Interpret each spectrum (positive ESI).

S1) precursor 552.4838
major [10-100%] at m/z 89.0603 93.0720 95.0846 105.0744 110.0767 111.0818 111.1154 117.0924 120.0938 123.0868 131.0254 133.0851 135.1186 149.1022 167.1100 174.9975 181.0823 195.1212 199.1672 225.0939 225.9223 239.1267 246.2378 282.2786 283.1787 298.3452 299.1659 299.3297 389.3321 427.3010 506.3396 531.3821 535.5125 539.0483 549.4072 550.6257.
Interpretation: Ion formula probably C30H66NO7+. It comes off at 507 s.

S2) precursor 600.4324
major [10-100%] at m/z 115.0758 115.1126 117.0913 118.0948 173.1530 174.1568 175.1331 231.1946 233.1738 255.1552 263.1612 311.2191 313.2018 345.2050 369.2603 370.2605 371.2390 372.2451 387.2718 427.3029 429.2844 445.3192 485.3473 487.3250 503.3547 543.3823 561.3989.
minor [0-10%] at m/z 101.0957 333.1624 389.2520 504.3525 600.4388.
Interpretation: Low-mass fragments fit 117.0913 C6H13O2+, 115.1126 C7H15O+, 115.0758 C6H11O2+. It comes off at 510 s.

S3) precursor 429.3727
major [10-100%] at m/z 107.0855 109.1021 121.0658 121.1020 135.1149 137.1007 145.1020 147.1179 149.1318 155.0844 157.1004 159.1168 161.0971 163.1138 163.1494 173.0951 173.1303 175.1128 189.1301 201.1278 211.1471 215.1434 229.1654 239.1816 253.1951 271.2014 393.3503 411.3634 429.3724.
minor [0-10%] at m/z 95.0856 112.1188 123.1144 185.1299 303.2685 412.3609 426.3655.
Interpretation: Ion C29H49O2+, likely [M+H]+ of C29H48O2; structure open. Confidence 0.84. It comes off at 512 s.
Peak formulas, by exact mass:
429.3724 = C29H49O2+ precursor
411.3634 = C29H47O+
393.3503 = C29H45+
303.2685 = C21H35O+
215.1434 = C15H19O+
211.1471 = C16H19+
201.1278 = C14H17O+
175.1128 = C12H15O+
173.0951 = C12H13O+
161.0971 = C11H13O+
159.1168 = C12H15+
157.1004 = C12H13+
149.1318 = C11H17+
147.1179 = C11H15+
145.1020 = C11H13+
121.1020 = C9H13+
121.0658 = C8H9O+
109.1021 = C8H13+
107.0855 = C8H11+
95.0856 = C7H11+
Candidates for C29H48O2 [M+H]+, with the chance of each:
CCC(CCC(C)C1CCC2C3C(=O)C=C4CC(O)CCC4(C)C3CCC12C)C(C)C (25%)
6alpha-hydroxystigmast-4-en-3-one, CCC(CCC(C)C1CCC2C3CC(O)C4=CC(=O)CCC4(C)C3CCC12C)C(C)C (11%)
CC(C)CCCC(C)C1CCC2C3CC=C4C(C)(C)C(=O)C(O)CC4(C)C3CCC12C (3%)
not listed (61%)

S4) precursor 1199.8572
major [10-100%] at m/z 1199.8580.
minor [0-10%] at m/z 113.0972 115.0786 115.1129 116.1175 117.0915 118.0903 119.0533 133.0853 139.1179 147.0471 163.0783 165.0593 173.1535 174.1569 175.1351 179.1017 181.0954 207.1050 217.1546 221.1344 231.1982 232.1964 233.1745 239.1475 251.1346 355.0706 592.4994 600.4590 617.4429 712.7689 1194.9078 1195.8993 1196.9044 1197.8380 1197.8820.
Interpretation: Low-mass fragments fit 117.0915 C6H13O2+. It comes off at 512 s.

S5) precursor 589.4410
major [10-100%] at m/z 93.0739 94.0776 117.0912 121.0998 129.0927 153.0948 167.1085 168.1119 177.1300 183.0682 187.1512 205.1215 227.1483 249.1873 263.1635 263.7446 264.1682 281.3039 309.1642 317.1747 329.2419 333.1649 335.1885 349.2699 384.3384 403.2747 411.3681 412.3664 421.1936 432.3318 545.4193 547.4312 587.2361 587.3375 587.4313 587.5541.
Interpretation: Neutral losses: C2H2O to 547.4312. It comes off at 514 s.

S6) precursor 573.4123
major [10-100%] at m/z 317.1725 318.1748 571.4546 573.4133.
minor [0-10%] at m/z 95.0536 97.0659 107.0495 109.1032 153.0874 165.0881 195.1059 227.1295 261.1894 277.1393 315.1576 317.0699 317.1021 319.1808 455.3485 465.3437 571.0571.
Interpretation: Ion formula probably C33H58NaO6+. This ion alone may not settle the call. Confidence 0.66. It comes off at 514 s.
Peak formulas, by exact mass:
573.4133 = C33H58NaO6+ precursor
317.1725 = C17H26NaO4+

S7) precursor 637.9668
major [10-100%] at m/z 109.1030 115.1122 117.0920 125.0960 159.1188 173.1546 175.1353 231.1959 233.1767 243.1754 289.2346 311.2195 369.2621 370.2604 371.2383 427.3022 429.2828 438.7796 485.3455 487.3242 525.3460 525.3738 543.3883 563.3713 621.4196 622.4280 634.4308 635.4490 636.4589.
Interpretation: Low-mass fragments fit 173.1546 C10H21O2+, 117.0920 C6H13O2+, 115.1122 C7H15O+. It comes off at 516 s.

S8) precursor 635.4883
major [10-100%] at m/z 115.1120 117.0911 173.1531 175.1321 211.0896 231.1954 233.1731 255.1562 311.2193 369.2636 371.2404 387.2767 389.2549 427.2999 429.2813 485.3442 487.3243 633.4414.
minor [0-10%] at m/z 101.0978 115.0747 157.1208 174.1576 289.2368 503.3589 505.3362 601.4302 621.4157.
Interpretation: Ion formula probably C38H67O7+. This scan alone may not settle the call. Confidence 0.84. It comes off at 518 s.
Peak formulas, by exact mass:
389.2549 = C20H37O7+
387.2767 = C21H39O6+
369.2636 = C21H37O5+
289.2368 = C16H33O4+
231.1954 = C13H27O3+
175.1321 = C9H19O3+
173.1531 = C10H21O2+
117.0911 = C6H13O2+
115.1120 = C7H15O+
115.0747 = C6H11O2+

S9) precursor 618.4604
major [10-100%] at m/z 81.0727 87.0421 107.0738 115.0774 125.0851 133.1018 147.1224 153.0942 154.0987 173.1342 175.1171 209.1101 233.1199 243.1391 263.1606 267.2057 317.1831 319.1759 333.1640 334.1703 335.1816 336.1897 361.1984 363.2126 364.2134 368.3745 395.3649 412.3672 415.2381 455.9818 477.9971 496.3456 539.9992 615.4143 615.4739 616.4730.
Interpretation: Low-mass fragments fit 133.1018 C10H13+. It comes off at 521 s.

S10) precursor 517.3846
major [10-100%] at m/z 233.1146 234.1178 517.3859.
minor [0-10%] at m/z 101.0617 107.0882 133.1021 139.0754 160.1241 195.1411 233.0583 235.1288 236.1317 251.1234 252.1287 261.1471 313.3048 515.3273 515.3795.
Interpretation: Ion formula probably C30H54NaO5+. This ion alone may not settle the call. Confidence 0.69. It comes off at 521 s.
Peak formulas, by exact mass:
233.1146 = C12H18NaO3+

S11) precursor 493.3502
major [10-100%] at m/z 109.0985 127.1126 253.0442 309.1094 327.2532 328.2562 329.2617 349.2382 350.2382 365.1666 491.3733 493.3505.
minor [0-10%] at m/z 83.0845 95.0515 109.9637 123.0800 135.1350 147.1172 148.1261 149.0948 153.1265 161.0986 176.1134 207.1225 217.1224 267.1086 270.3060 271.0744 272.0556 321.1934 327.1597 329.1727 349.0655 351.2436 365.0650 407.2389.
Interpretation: The ion is C27H50NaO6+. This scan alone may not settle the call. It comes off at 525 s.

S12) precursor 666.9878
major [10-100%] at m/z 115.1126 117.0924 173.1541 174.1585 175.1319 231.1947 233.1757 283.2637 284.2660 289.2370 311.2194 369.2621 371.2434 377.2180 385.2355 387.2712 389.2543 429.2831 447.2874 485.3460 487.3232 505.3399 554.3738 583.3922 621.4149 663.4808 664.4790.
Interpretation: Low-mass fragments fit 173.1541 C10H21O2+, 115.1126 C7H15O+. It comes off at 526 s.

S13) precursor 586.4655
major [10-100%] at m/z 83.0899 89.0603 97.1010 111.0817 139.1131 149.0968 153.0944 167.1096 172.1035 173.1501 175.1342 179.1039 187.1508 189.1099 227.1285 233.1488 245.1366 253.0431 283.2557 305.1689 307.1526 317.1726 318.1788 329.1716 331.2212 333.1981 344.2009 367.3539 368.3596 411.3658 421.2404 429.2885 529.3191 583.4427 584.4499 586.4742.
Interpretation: Ion formula probably C40H60NO2+. This scan alone may not settle the call. It comes off at 529 s.

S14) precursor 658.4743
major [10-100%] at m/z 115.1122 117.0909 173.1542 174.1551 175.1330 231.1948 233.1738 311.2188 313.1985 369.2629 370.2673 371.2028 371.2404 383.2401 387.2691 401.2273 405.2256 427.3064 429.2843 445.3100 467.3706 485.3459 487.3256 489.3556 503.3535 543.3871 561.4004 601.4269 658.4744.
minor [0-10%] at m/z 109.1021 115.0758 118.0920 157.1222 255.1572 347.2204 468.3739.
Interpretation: Low-mass fragments fit 173.1542 C10H21O2+, 115.1122 C7H15O+, 115.0758 C6H11O2+, 109.1021 C8H13+. It comes off at 529 s.

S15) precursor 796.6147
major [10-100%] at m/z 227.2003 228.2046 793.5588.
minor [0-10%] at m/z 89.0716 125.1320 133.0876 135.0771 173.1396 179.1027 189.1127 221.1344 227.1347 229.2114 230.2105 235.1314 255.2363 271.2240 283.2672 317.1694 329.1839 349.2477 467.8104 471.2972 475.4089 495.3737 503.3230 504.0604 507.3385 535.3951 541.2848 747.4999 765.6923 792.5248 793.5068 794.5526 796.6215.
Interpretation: Ion formula probably C42H86NO12+. Confidence 0.58. It comes off at 530 s.
Peak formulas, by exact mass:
796.6215 = C42H86NO12+ precursor
227.2003 = C14H27O2+

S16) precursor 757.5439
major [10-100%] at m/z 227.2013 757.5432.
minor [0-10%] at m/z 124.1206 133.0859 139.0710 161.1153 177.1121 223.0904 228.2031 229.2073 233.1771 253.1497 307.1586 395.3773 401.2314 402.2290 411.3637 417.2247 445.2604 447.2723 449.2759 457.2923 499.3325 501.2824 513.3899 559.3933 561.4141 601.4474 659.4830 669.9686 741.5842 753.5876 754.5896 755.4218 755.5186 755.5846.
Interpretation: The ion is C40H78NaO11+. This ion alone may not settle the call. It comes off at 531 s.

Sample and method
Sample origin: Homo sapiens
Instrument: maXis
Preparation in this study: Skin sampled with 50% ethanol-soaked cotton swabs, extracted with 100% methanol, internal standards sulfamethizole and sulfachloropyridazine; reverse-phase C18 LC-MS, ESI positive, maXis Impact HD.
Sample metadata: side: Right; clinical group: transplant recipients, chronic illness; treatment: immunosuppressant therapy after organ transplant; material: hand skin swab; extract: methanol 100%; method: reverse phase C18, ESI positive, maXis Impact HD; time: clinic visit
Study: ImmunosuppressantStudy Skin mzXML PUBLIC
